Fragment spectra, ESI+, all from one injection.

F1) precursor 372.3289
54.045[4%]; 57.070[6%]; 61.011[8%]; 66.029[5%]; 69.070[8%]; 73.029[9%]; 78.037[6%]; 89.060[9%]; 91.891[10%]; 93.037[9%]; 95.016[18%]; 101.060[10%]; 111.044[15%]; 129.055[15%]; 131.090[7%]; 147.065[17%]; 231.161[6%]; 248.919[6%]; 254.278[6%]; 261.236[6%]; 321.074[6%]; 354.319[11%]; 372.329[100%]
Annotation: Neutral losses: H2O to 354.319. Low-mass fragments fit 89.060 C4H9O2+, 73.029 C3H5O2+, 69.070 C5H9+, 57.070 C4H9+. No confident formula. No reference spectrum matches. Elutes at 7.5 min.

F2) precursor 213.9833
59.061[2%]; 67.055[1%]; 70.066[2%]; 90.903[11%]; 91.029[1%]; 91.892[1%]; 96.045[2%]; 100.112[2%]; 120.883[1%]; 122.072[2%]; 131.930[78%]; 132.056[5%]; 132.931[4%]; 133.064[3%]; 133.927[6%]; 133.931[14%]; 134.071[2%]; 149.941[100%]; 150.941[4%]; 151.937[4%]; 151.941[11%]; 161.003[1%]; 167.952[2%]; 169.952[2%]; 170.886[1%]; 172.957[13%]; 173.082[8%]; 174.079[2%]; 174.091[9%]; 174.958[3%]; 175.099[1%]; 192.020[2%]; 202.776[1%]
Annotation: Likely inorganic or metal-containing ion. Estimated probability 0.80. Elutes at 7.5 min.

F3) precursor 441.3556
57.070[5%] = C4H9+; 69.070[3%] = C5H9+; 71.086[3%] = C5H11+; 81.070[6%] = C6H9+; 83.086[4%] = C6H11+; 89.060[3%]; 90.977[11%]; 95.086[9%] = C7H11+; 97.101[4%] = C7H13+; 107.086[2%] = C8H11+; 109.101[9%] = C8H13+; 111.117[2%] = C8H15+; 121.102[3%]; 123.117[5%]; 151.148[3%] = C11H19+; 158.964[4%]; 184.890[4%]; 383.414[2%]; 441.355[100%] = C24H50NaO5+ (precursor)
Annotation: Composition C24H50NaO5+; not identified further. Another ion of the same compound would help confirm this. Estimated probability 0.96. Elutes at 7.3 min.

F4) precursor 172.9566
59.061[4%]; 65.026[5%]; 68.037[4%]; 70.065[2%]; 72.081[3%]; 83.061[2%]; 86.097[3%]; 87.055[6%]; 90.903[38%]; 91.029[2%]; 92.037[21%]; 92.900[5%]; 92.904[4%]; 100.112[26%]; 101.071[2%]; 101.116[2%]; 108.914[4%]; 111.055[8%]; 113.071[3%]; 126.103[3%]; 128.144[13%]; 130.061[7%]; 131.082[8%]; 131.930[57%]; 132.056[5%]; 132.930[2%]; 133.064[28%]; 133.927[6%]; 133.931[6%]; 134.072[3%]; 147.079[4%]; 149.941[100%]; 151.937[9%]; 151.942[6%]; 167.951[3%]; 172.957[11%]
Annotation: Probably not a sample metabolite as such: iron adduct ion, FeC4H6N2Cl+. Estimated probability 0.79. Elutes at 7.3 min.

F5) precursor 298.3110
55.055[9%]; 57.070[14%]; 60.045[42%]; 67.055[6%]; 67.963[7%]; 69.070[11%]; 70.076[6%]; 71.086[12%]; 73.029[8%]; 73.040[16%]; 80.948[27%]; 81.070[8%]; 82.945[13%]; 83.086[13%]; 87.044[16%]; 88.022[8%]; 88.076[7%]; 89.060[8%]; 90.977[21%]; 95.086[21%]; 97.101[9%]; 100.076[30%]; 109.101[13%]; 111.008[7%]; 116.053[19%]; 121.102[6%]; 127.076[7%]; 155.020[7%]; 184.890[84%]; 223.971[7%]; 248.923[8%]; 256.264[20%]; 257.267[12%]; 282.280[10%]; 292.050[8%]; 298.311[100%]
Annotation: Best ion formula, uncertain: C19H40NO+. Elutes at 7.1 min.

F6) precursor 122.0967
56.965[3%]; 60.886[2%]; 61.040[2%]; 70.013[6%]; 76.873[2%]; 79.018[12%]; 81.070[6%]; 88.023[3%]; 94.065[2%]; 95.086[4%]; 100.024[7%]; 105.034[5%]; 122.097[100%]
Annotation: Composition C8H12N+; not identified further. A better scan would help confirm this. Elutes at 9.9 min.

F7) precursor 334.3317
55.055[13%] = C4H7+; 57.034[11%] = C3H5O+; 57.070[100%] = C4H9+; 59.050[77%] = C3H7O+; 69.070[20%] = C5H9+; 71.086[98%] = C5H11+; 80.948[34%]; 81.070[19%] = C6H9+; 83.086[28%] = C6H11+; 85.029[11%]; 85.101[67%] = C6H13+; 89.060[67%]; 90.977[36%]; 91.891[15%]; 93.070[14%] = C7H9+; 95.086[35%] = C7H11+; 97.065[44%] = C6H9O+; 97.101[18%] = C7H13+; 100.112[15%]; 101.060[24%] = C5H9O2+; 109.065[16%]; 109.101[21%] = C8H13+; 113.060[21%]; 115.075[22%] = C6H11O2+; 117.091[12%] = C6H13O2+; 123.081[19%]; 123.117[17%]; 125.060[18%]; 135.101[11%] = C6H15O3+ (loss of C13H29N); 151.097[61%]; 167.994[12%]; 169.086[10%]; 226.952[11%]; 230.873[11%]; 270.869[31%]; 298.100[10%]
Annotation: Best ion formula, uncertain: C19H44NO3+. Another ion of the same compound would help confirm this. Estimated probability 0.57. Elutes at 7.1 min.

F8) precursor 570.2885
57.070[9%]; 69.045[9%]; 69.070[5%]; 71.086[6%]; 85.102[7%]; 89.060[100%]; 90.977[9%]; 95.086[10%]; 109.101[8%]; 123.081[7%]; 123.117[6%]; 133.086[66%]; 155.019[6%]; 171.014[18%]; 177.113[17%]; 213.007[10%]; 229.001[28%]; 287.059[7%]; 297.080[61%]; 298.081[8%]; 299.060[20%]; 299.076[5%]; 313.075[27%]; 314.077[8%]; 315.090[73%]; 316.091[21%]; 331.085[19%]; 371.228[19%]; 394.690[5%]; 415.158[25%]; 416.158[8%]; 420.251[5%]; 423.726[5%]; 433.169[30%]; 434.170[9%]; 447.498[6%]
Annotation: Low-mass fragments fit 109.101 C8H13+, 95.086 C7H11+, 89.060 C4H9O2+, 85.102 C6H13+, 71.086 C5H11+, 69.070 C5H9+, 69.045 C3H5N2+, 57.070 C4H9+. No confident formula. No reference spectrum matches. Elutes at 7.1 min.

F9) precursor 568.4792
57.070[24%] = C4H9+; 63.035[2%]; 69.045[3%]; 69.070[7%] = C5H9+; 71.086[25%] = C5H11+; 73.065[11%] = C4H9O+; 83.086[9%] = C6H11+; 85.101[16%] = C6H13+; 87.044[5%] = C4H7O2+; 89.060[100%]; 95.086[4%]; 97.101[10%] = C7H13+; 107.086[3%]; 109.101[8%] = C8H13+; 111.117[3%]; 123.081[5%] = C8H11O+; 133.086[44%]; 135.080[3%]; 149.024[7%]; 149.132[4%]; 153.003[6%] = C3H5O7+; 171.014[14%] = C3H7O8+; 177.112[11%]; 223.060[3%]; 224.086[3%]; 229.002[4%]; 242.026[3%]; 278.821[3%]; 311.295[4%] = C20H39O2+; 327.202[5%] = C14H31O8+; 356.668[3%]; 375.999[3%]; 380.302[3%]
Annotation: Tentatively CCCCCCCCCCCCCCCCOCCOCCOCCOCCOCCOCCOCCO or a related isomer (C30H62O8, [M+NH4]+). Estimated probability 0.64. Elutes at 7.2 min.
Possible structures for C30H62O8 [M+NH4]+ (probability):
  CCCCCCCCCCCCCCCCOCCOCCOCCOCCOCCOCCOCCO: 0.64
  other: 0.36

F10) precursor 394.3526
57.070[25%] = C4H9+; 69.070[6%] = C5H9+; 71.086[13%] = C5H11+; 81.070[8%] = C6H9+; 83.086[13%] = C6H11+; 85.102[5%] = C6H13+; 89.060[100%]; 90.063[9%]; 91.892[8%]; 95.086[18%] = C7H11+; 95.872[5%]; 95.954[5%]; 97.101[10%] = C7H13+; 107.071[9%] = C4H11O3+; 107.967[5%]; 109.102[14%] = C8H13+; 111.117[7%] = C8H15+; 132.848[6%]; 133.086[48%]; 135.117[9%] = C10H15+; 149.024[37%]; 150.027[38%]; 151.028[22%]; 151.097[12%] = C6H15O4+; 152.032[6%]; 163.148[5%] = C12H19+; 177.113[8%]; 195.123[75%] = C8H19O5+ (loss of C13H29N); 196.127[9%]; 203.242[6%]; 305.785[7%]; 315.741[7%]; 379.729[6%]
Annotation: Ion C21H48NO5+, likely [M+NH4]+ of C21H44O5; structure open. A better scan would help confirm this. Estimated probability 0.77. Elutes at 7.5 min.
Possible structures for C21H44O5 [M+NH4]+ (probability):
  2-[2-[2-(2-tridecoxyethoxy)ethoxy]ethoxy]ethanol, CCCCCCCCCCCCCOCCOCCOCCOCCO: 0.25
  2-[2-[2-[2-(11-methyldodecoxy)ethoxy]ethoxy]ethoxy]ethanol, CC(C)CCCCCCCCCCOCCOCCOCCOCCO: 0.03
  other: 0.72

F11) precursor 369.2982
55.055[15%] = C4H7+; 57.070[24%] = C4H9+; 60.081[19%]; 67.055[14%] = C5H7+; 69.070[23%] = C5H9+; 71.086[16%] = C5H11+; 73.047[25%]; 81.070[21%] = C6H9+; 83.086[23%] = C6H11+; 90.977[11%]; 91.057[45%]; 93.070[11%] = C7H9+; 95.086[32%] = C7H11+; 97.101[18%] = C7H13+; 104.107[10%]; 107.086[16%] = C8H11+; 109.101[24%] = C8H13+; 111.080[8%] = C7H11O+; 114.041[9%]; 119.085[9%] = C9H11+; 121.101[11%]; 123.117[13%]; 135.117[14%] = C10H15+; 141.128[9%] = C9H17O+; 151.958[8%]; 184.889[10%]; 185.134[10%]; 189.032[13%]; 209.079[9%]; 226.216[10%]; 268.264[14%]; 285.009[38%]; 335.295[20%]; 354.869[9%]; 355.069[29%]; 369.298[100%] = C20H42NaO4+ (precursor)
Annotation: Best ion formula, uncertain: C20H42NaO4+. Another ion of the same compound would help confirm this. Estimated probability 0.70. Elutes at 7.0 min.

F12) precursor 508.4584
57.034[9%] = C3H5O+; 57.070[78%] = C4H9+; 59.050[61%] = C3H7O+; 71.086[100%] = C5H11+; 85.065[7%] = C5H9O+; 85.101[52%] = C6H13+; 91.891[8%]; 99.117[12%] = C7H15+; 117.091[25%] = C6H13O2+; 145.994[8%]; 214.167[7%]; 282.715[9%]; 304.316[8%]; 314.916[7%]; 402.875[8%]; 464.686[10%]
Annotation: Ion C28H62NO6+, likely [M+NH4]+ of C28H58O6; structure open. Estimated probability 0.89. Elutes at 7.7 min.
Possible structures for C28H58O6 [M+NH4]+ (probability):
  CCCCCCCCCCCCCOCC(C)OCC(C)OCC(C)OCC(C)OCC(C)O (in silico): 0.09
  CCCCCCCCCCCCCCCCOCC(C)OCC(C)OCCOCCOCCO (in silico): 0.04
  other: 0.87

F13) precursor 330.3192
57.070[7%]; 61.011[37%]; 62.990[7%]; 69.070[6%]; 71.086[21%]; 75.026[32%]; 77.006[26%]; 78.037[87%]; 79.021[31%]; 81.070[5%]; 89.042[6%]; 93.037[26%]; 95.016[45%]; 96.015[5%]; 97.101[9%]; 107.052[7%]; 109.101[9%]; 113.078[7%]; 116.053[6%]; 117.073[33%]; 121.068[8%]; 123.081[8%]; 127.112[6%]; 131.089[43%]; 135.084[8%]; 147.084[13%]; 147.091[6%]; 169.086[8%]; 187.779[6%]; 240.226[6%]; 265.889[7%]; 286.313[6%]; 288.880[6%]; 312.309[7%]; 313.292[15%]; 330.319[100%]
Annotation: Neutral losses: NH3 to 313.292. Low-mass fragments fit 127.112 C8H15O+, 109.101 C8H13+, 97.101 C7H13+, 81.070 C6H9+, 71.086 C5H11+, 69.070 C5H9+, 57.070 C4H9+. No confident formula. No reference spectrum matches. Elutes at 7.4 min.

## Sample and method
Mass spectrometer: Q Exactive
Run type: blank
Title: U19 T1000 Serum Untargeted Metabolomics
